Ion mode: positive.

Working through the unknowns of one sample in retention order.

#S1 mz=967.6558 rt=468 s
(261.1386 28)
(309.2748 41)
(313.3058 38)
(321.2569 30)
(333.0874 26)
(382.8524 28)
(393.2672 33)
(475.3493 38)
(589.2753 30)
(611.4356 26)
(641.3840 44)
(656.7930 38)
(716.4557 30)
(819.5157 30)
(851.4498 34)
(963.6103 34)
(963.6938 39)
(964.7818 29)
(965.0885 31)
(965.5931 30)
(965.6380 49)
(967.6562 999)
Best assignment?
Tentative composition C48H96NaO17+. This ion alone may not settle the call.

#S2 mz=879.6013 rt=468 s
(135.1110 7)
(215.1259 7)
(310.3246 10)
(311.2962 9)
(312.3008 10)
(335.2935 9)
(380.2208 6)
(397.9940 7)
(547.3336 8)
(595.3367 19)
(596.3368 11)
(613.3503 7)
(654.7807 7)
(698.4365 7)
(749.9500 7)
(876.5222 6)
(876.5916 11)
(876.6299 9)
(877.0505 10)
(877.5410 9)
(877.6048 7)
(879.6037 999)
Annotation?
Tentative composition C44H88NaO15+. This ion alone may not settle the call.

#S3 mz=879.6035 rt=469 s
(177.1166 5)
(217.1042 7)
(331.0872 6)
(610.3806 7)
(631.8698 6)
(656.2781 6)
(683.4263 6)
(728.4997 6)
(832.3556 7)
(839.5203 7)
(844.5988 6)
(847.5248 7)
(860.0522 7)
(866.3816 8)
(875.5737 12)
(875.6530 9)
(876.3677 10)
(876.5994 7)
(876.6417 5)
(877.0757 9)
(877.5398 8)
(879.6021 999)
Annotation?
Tentative composition C44H88NaO15+. This ion alone may not settle the call.

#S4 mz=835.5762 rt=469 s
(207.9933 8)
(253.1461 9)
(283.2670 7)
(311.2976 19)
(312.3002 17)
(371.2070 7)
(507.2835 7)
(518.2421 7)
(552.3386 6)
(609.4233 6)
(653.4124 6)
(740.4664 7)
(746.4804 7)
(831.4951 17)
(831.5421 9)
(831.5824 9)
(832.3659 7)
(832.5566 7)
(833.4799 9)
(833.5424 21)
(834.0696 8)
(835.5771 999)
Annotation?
Tentative composition C42H84NaO14+. This ion alone may not settle the call.

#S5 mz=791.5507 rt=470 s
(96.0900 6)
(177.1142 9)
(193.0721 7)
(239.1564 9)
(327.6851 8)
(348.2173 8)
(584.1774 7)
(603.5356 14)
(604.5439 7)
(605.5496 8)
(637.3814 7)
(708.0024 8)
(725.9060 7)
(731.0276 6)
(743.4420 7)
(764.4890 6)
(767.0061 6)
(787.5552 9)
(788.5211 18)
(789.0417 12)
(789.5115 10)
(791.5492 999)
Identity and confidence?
Tentative composition C41H80N2O10P+. This scan alone may not settle the call.

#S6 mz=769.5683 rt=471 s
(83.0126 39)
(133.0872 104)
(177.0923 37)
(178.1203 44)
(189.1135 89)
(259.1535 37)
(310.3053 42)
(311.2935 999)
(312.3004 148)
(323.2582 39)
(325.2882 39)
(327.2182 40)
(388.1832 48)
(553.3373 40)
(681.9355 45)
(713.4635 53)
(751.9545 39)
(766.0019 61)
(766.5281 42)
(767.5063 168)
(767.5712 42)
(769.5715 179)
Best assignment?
Likely formula C40H80O13 ([M+H]+, ion C40H81O13+). This scan alone may not settle the call. Confidence 0.81.
Possible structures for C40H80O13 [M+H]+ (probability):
- CCCCCCCCCCCCCCCCCC(=O)OCCOCCOCCOCCOCCOCCOCCOCCOCCOCCOCCO (38%)
- not listed (62%)

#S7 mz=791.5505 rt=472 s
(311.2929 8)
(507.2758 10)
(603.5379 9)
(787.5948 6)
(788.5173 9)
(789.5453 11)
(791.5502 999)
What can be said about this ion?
Tentative composition C41H80N2O10P+. This scan alone may not settle the call.

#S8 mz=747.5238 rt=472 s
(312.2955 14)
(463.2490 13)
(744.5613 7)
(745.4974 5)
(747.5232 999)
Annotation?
Tentative composition C38H76NaO12+. This scan alone may not settle the call.

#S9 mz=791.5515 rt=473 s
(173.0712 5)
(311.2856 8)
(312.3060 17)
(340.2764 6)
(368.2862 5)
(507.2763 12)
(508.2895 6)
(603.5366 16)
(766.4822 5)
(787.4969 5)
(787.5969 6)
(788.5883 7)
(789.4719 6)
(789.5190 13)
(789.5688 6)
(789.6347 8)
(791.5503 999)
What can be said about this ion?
Tentative composition C41H80N2O10P+. This scan alone may not settle the call.

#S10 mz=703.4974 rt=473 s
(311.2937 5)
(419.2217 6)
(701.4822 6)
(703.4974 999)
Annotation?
Likely formula C36H72O11 ([M+Na]+, ion C36H72NaO11+).

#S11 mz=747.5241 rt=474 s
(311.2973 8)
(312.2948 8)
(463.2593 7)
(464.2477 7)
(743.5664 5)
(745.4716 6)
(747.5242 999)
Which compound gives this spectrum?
Tentative composition C38H76NaO12+. This scan alone may not settle the call.

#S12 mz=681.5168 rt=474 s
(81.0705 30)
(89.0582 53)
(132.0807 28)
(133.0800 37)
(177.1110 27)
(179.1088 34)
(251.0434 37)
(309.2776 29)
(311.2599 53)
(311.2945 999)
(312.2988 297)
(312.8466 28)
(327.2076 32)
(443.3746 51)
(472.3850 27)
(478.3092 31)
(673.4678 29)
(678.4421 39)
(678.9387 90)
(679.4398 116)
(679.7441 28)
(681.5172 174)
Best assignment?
Likely formula C36H72O11 ([M+H]+, ion C36H73O11+). This scan alone may not settle the call. Confidence 0.77.
Possible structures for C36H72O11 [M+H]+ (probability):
- CCCCCCCCCCCCCCCCCC(=O)OCCOCCOCCOCCOCCOCCOCCOCCOCCO (28%)
- not listed (72%)

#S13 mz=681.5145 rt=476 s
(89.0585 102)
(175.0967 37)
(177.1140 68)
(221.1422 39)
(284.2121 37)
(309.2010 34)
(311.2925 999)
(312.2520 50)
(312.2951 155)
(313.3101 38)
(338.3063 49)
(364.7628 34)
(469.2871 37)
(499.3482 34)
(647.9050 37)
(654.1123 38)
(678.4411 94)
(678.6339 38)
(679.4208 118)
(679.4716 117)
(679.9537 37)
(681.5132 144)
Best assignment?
Likely formula C36H72O11 ([M+H]+, ion C36H73O11+). Confidence 0.83.
Possible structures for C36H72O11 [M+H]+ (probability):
- CCCCCCCCCCCCCCCCCC(=O)OCCOCCOCCOCCOCCOCCOCCOCCOCCO (31%)
- not listed (69%)

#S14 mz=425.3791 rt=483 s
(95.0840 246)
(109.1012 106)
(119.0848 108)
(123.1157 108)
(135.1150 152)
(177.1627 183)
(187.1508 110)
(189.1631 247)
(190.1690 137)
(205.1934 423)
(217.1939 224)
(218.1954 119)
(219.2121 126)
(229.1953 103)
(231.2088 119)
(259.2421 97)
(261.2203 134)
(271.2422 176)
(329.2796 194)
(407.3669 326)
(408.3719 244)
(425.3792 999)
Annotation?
Tentative composition C30H49O+.

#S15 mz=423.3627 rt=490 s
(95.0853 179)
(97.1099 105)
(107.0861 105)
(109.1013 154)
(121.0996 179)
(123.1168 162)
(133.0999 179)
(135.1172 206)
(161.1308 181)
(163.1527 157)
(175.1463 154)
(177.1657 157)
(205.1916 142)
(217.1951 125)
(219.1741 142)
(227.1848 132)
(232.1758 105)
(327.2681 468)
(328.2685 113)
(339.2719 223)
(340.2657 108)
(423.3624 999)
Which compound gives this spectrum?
Composition C30H47O+; not identified further.
